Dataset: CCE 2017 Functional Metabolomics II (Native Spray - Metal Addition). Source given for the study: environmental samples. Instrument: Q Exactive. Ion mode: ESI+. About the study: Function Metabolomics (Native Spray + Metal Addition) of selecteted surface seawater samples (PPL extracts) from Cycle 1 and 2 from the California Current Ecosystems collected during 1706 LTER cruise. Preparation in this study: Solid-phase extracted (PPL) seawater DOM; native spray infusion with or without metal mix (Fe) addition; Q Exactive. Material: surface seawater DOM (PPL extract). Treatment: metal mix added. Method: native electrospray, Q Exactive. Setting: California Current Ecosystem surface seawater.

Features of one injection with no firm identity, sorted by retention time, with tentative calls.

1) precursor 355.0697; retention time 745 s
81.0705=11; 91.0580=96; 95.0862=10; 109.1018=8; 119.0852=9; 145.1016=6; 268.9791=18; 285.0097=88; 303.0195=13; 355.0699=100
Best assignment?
Reads as siloxane background ion. This scan alone may not settle the call.

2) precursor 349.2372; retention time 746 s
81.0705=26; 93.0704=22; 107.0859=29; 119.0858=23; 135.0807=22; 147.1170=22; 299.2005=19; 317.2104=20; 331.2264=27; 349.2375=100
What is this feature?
Ion C21H33O4+, likely [M+H]+ of C21H32O4; structure open.
Annotated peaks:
81.0705 C6H9+
93.0704 C7H9+
107.0859 C8H11+
119.0858 C9H11+
135.0807 C9H11O+
147.1170 C11H15+
349.2375 C21H33O4+ (precursor)

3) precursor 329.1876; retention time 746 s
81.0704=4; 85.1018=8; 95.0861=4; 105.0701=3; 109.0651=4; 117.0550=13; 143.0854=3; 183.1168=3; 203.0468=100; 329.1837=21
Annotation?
Ion C17H30O4P+, likely [M+H]+ of C17H29O4P; structure open. This scan alone may not settle the call.
Annotated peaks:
81.0704 C6H9+
85.1018 C6H13+
203.0468 C8H12O4P+ loss of C9H18

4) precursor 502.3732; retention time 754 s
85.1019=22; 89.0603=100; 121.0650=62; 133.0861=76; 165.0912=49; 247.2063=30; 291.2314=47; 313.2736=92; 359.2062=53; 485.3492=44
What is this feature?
Tentatively CCCCCCCCCc1ccc(OCCOCCOCCOCCOCCOCCO)cc1 or a related isomer (C27H48O7, [M+NH4]+).
Candidates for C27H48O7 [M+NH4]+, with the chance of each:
CCCCCCCCCc1ccc(OCCOCCOCCOCCOCCOCCO)cc1 0.37
CCCCCCC(C)(C)c1ccc(OCCOCCOCCOCCOCCOCCO)cc1 0.07
CCCCCCCCCc1ccccc1OCCOCCOCCOCCOCCOCCO 0.07
something else 0.49
Annotated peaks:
85.1019 C6H13+
121.0650 C8H9O+
165.0912 C10H13O2+
247.2063 C17H27O+
485.3492 C27H49O7+ loss of NH3

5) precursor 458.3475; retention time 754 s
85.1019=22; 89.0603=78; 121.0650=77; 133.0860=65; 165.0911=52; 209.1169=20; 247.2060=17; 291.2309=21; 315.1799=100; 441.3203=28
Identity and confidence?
The ion is C25H48NO6+. Likely class: Benzene and substituted derivatives.
Annotated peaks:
85.1019 C6H13+
121.0650 C8H9O+
165.0911 C10H13O2+
247.2060 C17H27O+

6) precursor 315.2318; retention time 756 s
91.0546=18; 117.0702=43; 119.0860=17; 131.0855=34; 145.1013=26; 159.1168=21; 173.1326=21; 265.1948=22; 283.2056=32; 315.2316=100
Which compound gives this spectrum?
Tentatively the lipid FA 20:5;O methyl ester (C21H32O3, [M+H-H2O]+).
Annotated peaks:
91.0546 C7H7+
117.0702 C9H9+ loss of C12H22O2
119.0860 C9H11+ loss of C12H20O2
131.0855 C10H11+ loss of C11H20O2
145.1013 C11H13+ loss of C10H18O2
159.1168 C12H15+ loss of C9H16O2
173.1326 C13H17+ loss of C8H14O2
283.2056 C20H27O+ loss of CH4O
315.2316 C21H31O2+ (precursor)

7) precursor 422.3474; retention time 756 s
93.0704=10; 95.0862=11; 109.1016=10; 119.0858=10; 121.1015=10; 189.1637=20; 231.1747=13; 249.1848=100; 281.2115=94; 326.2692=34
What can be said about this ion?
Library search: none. Formula: undetermined. Fragments with one fitting formula: 119.0858 C9H11+, 109.1016 C8H13+, 95.0862 C7H11+, 93.0704 C7H9+.

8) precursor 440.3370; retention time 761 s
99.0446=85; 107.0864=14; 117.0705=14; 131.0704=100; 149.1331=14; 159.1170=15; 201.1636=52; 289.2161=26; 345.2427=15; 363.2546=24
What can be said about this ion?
Ion formula probably C25H46NO5+.
Annotated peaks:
99.0446 C5H7O2+
107.0864 C8H11+
117.0705 C9H9+
131.0704 C6H11O3+
149.1331 C11H17+
159.1170 C12H15+
201.1636 C15H21+
345.2427 C22H33O3+ loss of C3H13NO2
363.2546 C22H35O4+ loss of C3H11NO

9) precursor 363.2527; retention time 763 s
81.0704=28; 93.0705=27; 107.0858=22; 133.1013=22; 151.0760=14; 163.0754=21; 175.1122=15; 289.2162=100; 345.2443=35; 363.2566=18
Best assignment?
Ion C22H35O4+, likely [M+H]+ of C22H34O4; structure open.
Annotated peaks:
81.0704 C6H9+
93.0705 C7H9+
107.0858 C8H11+
133.1013 C10H13+
151.0760 C9H11O2+
163.0754 C10H11O2+
175.1122 C12H15O+ loss of C10H20O3
289.2162 C19H29O2+ loss of C3H6O2
345.2443 C22H33O3+ loss of H2O
363.2566 C22H35O4+ (precursor)

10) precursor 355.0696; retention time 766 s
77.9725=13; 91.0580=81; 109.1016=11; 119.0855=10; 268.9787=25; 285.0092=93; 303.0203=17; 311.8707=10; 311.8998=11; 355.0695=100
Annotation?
Reads as siloxane background ion. This scan alone may not settle the call.

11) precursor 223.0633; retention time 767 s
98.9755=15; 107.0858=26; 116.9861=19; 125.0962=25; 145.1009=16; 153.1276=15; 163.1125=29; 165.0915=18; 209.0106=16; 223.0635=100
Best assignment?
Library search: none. Formula: undetermined. Fragments with one fitting formula: 125.0962 C8H13O+, 107.0858 C8H11+.

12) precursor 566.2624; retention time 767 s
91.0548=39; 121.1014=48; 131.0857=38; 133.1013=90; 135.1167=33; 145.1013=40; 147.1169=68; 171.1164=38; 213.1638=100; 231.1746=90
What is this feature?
Tentatively the lipid SQMG 16:4 (C25H40O11S, [M+NH4]+).
Annotated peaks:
91.0548 C7H7+
131.0857 C10H11+
133.1013 C10H13+
135.1167 C10H15+
145.1013 C11H13+
147.1169 C11H15+
171.1164 C13H15+
213.1638 C16H21+
231.1746 C16H23O+

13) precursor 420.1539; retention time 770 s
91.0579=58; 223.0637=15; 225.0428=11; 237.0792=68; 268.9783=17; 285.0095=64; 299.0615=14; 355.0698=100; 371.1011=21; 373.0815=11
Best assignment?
Reads as siloxane background ion.

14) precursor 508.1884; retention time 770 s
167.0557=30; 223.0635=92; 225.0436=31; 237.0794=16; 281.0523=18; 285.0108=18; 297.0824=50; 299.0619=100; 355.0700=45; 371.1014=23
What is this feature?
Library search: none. Formula: undetermined.

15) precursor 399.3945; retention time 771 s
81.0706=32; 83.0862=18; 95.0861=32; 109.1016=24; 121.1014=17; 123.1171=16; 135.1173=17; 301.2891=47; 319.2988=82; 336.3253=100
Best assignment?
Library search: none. Formula: undetermined. Fragments with one fitting formula: 135.1173 C10H15+, 123.1171 C9H15+, 109.1016 C8H13+, 95.0861 C7H11+, 83.0862 C6H11+, 81.0706 C6H9+.

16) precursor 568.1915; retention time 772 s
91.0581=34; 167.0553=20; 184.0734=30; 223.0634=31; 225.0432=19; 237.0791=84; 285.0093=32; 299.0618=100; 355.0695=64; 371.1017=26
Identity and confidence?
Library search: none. Formula: undetermined.

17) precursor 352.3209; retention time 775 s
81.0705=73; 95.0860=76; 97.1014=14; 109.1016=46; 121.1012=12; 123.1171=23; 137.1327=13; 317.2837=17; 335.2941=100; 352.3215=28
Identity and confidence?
The ion is C22H42NO2+.
Annotated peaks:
81.0705 C6H9+
95.0860 C7H11+
97.1014 C7H13+
109.1016 C8H13+
123.1171 C9H15+
137.1327 C10H17+
352.3215 C22H42NO2+ (precursor)

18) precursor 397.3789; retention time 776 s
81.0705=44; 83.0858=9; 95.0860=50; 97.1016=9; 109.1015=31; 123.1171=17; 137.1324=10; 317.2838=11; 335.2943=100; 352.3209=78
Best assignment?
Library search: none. Formula: undetermined. Fragments with one fitting formula: 123.1171 C9H15+, 109.1015 C8H13+, 97.1016 C7H13+, 95.0860 C7H11+, 83.0858 C6H11+, 81.0705 C6H9+.

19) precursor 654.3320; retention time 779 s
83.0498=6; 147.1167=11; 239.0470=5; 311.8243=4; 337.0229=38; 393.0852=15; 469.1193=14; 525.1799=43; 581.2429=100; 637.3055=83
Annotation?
Tentatively CC(C)(C)c1ccc(OP2(=O)OCC3(CO2)COP(=O)(Oc2ccc(C(C)(C)C)cc2C(C)(C)C)OC3)c(C(C)(C)C)c1 (C33H50O8P2, [M+NH4]+). Likely class: Organic phosphoric acids and derivatives.
Candidates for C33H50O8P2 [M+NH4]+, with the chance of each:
CC(C)(C)c1ccc(OP2(=O)OCC3(CO2)COP(=O)(Oc2ccc(C(C)(C)C)cc2C(C)(C)C)OC3)c(C(C)(C)C)c1 0.66
something else 0.34
Annotated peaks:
83.0498 C5H7O+
147.1167 C11H15+
239.0470 C11H12O4P+
469.1193 C21H27O8P2+ loss of C12H27N
581.2429 C29H43O8P2+ loss of C4H11N
637.3055 C33H51O8P2+ loss of NH3

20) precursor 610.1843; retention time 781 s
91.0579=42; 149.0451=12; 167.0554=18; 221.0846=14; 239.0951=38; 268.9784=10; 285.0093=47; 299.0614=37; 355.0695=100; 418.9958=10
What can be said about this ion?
Reads as siloxane background ion.

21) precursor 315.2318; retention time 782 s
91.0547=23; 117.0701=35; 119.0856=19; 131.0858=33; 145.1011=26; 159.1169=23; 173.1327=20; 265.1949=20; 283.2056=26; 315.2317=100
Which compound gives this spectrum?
Tentatively the lipid FA 20:5;O methyl ester (C21H32O3, [M+H-H2O]+).
Annotated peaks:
91.0547 C7H7+
117.0701 C9H9+ loss of C12H22O2
119.0856 C9H11+ loss of C12H20O2
131.0858 C10H11+ loss of C11H20O2
145.1011 C11H13+ loss of C10H18O2
159.1169 C12H15+ loss of C9H16O2
173.1327 C13H17+ loss of C8H14O2
283.2056 C20H27O+ loss of CH4O
315.2317 C21H31O2+ (precursor)

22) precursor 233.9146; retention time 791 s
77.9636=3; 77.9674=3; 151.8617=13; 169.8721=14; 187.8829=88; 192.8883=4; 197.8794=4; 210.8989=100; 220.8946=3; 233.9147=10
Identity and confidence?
Reads as inorganic or metal-containing ion.

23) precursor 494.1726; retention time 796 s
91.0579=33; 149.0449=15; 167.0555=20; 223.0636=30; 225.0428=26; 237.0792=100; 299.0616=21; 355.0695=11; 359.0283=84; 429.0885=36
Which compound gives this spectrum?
Reads as siloxane background ion.

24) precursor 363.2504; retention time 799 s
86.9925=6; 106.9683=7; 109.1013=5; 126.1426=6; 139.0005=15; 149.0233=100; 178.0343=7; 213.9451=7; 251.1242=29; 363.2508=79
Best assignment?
Ion formula probably C20H36NaO4+. This scan alone may not settle the call.

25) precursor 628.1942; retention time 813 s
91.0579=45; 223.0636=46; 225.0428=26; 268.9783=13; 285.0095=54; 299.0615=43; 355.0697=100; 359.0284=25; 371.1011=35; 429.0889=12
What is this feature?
Reads as siloxane background ion.

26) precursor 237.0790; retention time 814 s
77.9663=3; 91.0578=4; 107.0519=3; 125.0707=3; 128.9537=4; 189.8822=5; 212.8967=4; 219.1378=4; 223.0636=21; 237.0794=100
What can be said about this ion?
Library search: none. Ranked ion formulas (unconfirmed): C9H17O5S+ (30% of fragment height).

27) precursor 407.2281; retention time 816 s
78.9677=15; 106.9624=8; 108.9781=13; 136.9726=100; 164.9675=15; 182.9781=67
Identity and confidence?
Ion C20H39O4S2+, likely [M+H]+ of C20H38O4S2; structure open.
Candidates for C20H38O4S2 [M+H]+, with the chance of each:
CCCCC(CC)COC(=O)CSSCC(=O)OCC(CC)CCCC 0.40
CC(C)CCCCCOC(=O)CSSCC(=O)OCCCCCC(C)C 0.06
octyl 2-[(2-octoxy-2-oxoethyl)disulfanyl]acetate, CCCCCCCCOC(=O)CSSCC(=O)OCCCCCCCC 0.04
something else 0.50
Annotated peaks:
78.9677 CH3S2+
106.9624 C2H3OS2+
108.9781 C2H5OS2+
136.9726 C3H5O2S2+
164.9675 C4H5O3S2+
182.9781 C4H7O4S2+

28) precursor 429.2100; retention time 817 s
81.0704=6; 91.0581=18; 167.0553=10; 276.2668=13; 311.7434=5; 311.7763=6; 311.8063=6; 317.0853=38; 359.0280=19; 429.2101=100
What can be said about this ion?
Ion formula probably C20H38NaO4S2+. Another ion of the same compound would help confirm this.

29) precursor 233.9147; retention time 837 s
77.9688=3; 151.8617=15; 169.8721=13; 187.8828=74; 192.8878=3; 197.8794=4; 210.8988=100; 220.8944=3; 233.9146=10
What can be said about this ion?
Reads as inorganic or metal-containing ion.

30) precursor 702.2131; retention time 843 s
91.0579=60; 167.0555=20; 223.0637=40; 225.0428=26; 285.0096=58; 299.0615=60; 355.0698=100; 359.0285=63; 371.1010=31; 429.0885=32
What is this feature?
Reads as siloxane background ion.

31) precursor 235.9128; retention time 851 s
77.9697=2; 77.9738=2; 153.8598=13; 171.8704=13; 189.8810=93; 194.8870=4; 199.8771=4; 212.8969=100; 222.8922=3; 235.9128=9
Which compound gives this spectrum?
Reads as inorganic or metal-containing ion.

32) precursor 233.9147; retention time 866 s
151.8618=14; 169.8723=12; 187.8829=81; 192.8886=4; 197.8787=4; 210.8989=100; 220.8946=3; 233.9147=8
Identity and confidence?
Reads as inorganic or metal-containing ion.

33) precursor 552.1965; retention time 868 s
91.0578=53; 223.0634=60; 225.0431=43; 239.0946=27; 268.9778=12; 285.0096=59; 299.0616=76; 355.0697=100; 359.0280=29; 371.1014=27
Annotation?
Reads as siloxane background ion.

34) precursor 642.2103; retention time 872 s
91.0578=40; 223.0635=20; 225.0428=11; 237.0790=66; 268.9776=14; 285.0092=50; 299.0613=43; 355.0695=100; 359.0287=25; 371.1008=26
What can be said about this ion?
Reads as siloxane background ion.
